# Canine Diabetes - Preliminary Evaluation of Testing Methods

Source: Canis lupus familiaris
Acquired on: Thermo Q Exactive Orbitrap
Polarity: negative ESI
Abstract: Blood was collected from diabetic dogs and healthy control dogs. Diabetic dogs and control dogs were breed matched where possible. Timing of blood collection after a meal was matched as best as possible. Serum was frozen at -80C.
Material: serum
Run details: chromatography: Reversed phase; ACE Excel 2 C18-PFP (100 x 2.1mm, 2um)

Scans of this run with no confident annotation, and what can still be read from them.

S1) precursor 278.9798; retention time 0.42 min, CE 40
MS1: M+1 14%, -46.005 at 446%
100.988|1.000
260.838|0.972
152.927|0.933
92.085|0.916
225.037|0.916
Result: Likely inorganic or metal-containing ion.

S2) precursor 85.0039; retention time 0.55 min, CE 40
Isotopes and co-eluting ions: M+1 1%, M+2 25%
85.004|1.000 [C2HN2O2- (precursor)]
57.993|0.063 [CNO2- loss of HCN]
56.904|0.005
Result: Likely formula C2H2N2O2 ([M-H]-, ion C2HN2O2-).

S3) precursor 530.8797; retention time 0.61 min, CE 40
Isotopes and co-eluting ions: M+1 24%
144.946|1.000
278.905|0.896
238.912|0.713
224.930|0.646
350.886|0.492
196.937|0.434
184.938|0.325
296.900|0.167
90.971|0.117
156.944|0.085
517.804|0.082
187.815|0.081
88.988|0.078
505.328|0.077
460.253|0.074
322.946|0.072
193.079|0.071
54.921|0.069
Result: Likely inorganic or metal-containing ion.

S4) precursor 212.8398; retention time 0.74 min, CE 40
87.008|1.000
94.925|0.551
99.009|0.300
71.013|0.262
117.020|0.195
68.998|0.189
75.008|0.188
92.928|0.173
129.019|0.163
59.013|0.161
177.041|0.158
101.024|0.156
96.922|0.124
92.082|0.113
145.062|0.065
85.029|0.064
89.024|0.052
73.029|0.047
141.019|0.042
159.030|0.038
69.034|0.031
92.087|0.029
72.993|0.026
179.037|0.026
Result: No confident match or formula. The spectrum may be mixed.

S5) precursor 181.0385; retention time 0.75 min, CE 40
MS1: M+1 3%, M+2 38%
145.062|1.000 [C5H9N2O3- loss of HCl]
127.052|0.377 [C5H7N2O2- loss of H3ClO]
124.007|0.369
128.035|0.126
109.041|0.125 [C5H5N2O- loss of H5ClO2]
79.957|0.079
84.045|0.076 [C4H6NO- loss of CH4ClNO2]
59.013|0.070 [C2H3O2- loss of C3H7ClN2O]
125.036|0.047
101.072|0.047 [C4H9N2O- loss of CHClO2]
74.024|0.045 [C2H4NO2- loss of C3H6ClNO]
71.013|0.029
60.016|0.024
Result: [M+Cl]- of C5H10N2O3; a weak lead is Glutamine, NC(=O)CCC(N)C(=O)O or something close to it. Likely class: Carboxylic acids and derivatives.
Candidates for C5H10N2O3 [M+Cl]-, with the chance of each: Glutamine, NC(=O)CCC(N)C(=O)O 39%; something else 61%

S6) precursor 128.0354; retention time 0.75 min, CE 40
68.998|1.000 [C3HO2- loss of C2H5NO]
81.953|0.695
128.035|0.667 [C5H6NO3- (precursor)]
67.018|0.554 [C4H3O- loss of CH3NO2]
96.976|0.517
57.034|0.514 [C3H5O- loss of C2HNO2]
80.917|0.367
59.013|0.245 [C2H3O2- loss of C3H3NO]
111.009|0.216 [C5H3O3- loss of NH3]
72.993|0.144 [C2HO3- loss of C3H5N]
73.029|0.114 [C3H5O2- loss of C2HNO]
83.014|0.111 [C4H3O2- loss of CH3NO]
71.013|0.106 [C3H3O2- loss of C2H3NO]
99.009|0.101 [C4H3O3- loss of CH3N]
87.008|0.086 [C3H3O3- loss of C2H3N]
55.018|0.086 [C3H3O- loss of C2H3NO2]
108.976|0.085
109.035|0.065
Result: Tentative composition C5H6NO3-.

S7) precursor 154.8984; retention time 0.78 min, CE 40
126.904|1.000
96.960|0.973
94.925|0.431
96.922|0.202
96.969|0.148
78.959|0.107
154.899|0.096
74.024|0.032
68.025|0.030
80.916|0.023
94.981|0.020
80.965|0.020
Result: Likely inorganic or metal-containing ion. The spectrum may be mixed.

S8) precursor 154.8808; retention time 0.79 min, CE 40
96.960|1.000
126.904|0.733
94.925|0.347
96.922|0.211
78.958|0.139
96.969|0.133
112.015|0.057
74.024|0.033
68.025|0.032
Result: Likely inorganic or metal-containing ion. The spectrum may be mixed.

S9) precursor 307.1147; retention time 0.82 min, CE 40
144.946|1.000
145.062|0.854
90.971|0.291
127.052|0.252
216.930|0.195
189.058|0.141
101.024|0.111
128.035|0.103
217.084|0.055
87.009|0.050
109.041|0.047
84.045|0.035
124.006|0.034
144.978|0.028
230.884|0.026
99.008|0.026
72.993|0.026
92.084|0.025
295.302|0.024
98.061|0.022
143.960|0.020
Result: Tentative composition C11H19N2O8-. This spectrum alone may not be enough to confirm it. Some main peaks are unassigned, so the spectrum may be mixed. The spectrum may be mixed.

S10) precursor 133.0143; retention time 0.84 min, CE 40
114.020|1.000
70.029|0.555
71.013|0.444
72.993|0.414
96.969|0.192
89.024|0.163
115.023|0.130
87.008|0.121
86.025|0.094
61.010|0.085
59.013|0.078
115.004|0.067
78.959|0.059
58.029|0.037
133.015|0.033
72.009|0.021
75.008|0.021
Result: The ion is C4H5O5-. The spectrum may be mixed.

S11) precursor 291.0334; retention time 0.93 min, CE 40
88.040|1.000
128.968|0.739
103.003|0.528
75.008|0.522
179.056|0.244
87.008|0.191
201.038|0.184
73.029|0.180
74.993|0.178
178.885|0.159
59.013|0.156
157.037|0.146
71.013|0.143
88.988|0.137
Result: The ion is C8H10F3O8-. Another ion of the same compound would help confirm this. Some main peaks are unassigned, so the spectrum may be mixed. The spectrum may be mixed.

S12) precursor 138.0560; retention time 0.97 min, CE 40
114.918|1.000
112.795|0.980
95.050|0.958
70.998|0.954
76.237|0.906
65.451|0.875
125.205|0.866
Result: Likely formula C7H9NO2 ([M-H]-, ion C7H8NO2-). Some main peaks are unassigned, so the spectrum may be mixed.

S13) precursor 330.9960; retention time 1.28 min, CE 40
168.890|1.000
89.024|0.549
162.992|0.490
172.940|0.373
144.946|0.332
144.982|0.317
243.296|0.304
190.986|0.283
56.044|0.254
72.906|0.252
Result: Likely inorganic or metal-containing ion.

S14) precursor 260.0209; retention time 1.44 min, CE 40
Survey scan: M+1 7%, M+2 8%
88.988|1.000 [C2HO4- loss of C5H10NNaO2S]
148.044|0.697 [C5H10NO2S- loss of C2HNaO4]
92.084|0.665
123.110|0.167
192.119|0.160
98.060|0.156
164.820|0.151
Result: Likely formula C6H11NO4S ([M-H+HCOONa]-, ion C7H11NNaO6S-). Likely class: Carboxylic acids and derivatives. Another ion of the same compound would help confirm this.

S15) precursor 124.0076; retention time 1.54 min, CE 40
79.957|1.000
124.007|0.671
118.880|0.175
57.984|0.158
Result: Tentative composition C2H6NO3S-. The spectrum may be mixed.
Candidates for C2H7NO3S [M-H]-, with the chance of each: Taurine, NCCS(=O)(=O)O 48%; something else 52%

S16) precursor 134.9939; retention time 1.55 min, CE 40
116.983|1.000 [C3HO5- loss of H2O]
63.005|0.246
60.993|0.215 [CHO3- loss of C2H2O3]
75.008|0.113
63.962|0.098
60.975|0.091
89.024|0.076
79.957|0.071
101.113|0.049
Result: Tentative composition C3H3O6-. Another ion of the same compound would help confirm this. The spectrum may be mixed.
